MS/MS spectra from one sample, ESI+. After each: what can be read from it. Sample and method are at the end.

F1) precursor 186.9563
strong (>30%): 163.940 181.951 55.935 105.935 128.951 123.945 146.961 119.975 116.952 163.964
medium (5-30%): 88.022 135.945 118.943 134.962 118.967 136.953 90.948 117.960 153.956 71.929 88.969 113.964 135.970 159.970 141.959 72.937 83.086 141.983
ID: Likely inorganic or metal-containing ion. Retention time: 22 s.

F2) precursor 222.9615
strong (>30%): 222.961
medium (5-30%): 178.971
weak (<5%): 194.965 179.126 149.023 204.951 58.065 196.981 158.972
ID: Likely inorganic or metal-containing ion. Retention time: 41 s.

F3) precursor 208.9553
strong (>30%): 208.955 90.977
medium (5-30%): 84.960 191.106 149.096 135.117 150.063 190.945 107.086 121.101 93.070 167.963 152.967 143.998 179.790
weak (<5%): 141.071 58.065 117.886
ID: Likely inorganic or metal-containing ion. This scan alone may not settle the call. Retention time: 44 s.

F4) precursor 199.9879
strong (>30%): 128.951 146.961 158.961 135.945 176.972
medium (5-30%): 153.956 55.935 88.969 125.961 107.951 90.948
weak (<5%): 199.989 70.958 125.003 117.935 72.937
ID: Likely inorganic or metal-containing ion. Retention time: 39 s.

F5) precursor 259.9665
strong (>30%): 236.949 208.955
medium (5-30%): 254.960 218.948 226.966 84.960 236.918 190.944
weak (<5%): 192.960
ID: Likely inorganic or metal-containing ion. Retention time: 42 s.

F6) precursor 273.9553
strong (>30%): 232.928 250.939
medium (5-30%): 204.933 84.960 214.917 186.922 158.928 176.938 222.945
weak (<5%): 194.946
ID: Likely inorganic or metal-containing ion. Retention time: 42 s.

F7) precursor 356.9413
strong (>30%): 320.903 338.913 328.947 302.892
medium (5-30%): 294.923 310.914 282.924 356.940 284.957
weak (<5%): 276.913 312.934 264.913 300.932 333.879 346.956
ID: Likely inorganic or metal-containing ion. Retention time: 41 s.

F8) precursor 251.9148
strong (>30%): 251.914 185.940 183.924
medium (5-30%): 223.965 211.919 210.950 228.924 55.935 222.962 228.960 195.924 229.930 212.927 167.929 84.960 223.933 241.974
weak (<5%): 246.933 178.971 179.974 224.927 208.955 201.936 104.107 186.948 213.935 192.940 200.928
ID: Likely inorganic or metal-containing ion. Retention time: 40 s.

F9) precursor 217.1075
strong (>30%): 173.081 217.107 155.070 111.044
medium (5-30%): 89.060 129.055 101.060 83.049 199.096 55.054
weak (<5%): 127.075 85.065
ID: [M+H]+ of C10H16O5; a weak lead is Lactone G (AA-DEG), O=C1CCCCC(=O)OCCOCCO1 or something close to it. Retention time: 21 s.
Ranked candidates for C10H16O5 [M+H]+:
  31% Lactone G (AA-DEG), O=C1CCCCC(=O)OCCOCCO1
  69% other
Assigned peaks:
  55.054 C4H7+
  83.049 C5H7O+
  89.060 C4H9O2+
  101.060 C5H9O2+
  111.044 C6H7O2+
  129.055 C6H9O3+ (C4H8O2 lost)
  155.070 C8H11O3+ (C2H6O2 lost)
  173.081 C8H13O4+ (C2H4O lost)
  199.096 C10H15O4+ (H2O lost)
  217.107 C10H17O5+ precursor

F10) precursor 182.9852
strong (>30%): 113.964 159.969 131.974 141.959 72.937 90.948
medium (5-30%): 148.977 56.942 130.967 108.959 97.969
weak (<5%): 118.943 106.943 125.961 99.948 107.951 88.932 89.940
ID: Likely inorganic or metal-containing ion. Retention time: 40 s.

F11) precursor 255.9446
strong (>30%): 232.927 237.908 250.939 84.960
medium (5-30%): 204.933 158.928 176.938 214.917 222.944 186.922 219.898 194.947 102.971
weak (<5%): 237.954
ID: Likely inorganic or metal-containing ion. Retention time: 42 s.

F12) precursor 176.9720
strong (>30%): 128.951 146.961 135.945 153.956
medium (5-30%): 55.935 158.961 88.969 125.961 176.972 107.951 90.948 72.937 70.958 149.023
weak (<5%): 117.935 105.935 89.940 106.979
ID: Likely inorganic or metal-containing ion. Retention time: 6 s.

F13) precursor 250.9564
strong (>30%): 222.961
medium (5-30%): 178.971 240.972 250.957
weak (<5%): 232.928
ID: Likely inorganic or metal-containing ion. Retention time: 40 s.

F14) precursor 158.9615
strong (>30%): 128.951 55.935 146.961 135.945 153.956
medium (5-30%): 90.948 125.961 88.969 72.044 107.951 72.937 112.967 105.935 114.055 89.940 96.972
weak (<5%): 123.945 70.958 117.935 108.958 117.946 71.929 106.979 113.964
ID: Likely inorganic or metal-containing ion. Retention time: 21 s.

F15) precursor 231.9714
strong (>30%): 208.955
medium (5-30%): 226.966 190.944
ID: Likely inorganic or metal-containing ion. Retention time: 42 s.

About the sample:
Study organism: Cyanobacteria
Instrument: Q Exactive
Study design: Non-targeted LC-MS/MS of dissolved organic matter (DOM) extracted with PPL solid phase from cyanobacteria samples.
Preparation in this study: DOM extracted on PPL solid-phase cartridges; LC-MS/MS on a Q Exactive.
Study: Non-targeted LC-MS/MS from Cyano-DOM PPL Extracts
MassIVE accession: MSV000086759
